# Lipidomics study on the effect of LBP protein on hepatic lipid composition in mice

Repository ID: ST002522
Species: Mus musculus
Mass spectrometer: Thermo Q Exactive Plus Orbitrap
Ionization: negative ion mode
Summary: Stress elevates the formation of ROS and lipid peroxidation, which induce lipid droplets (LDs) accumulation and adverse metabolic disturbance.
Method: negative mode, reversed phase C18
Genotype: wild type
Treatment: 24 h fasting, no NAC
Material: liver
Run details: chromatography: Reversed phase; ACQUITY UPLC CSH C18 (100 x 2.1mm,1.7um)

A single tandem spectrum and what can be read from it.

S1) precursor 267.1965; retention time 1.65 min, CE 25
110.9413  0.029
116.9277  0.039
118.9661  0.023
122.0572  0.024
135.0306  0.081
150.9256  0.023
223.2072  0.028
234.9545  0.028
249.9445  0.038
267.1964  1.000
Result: Best ion formula, uncertain: C16H27O3-. This scan alone may not settle the call.
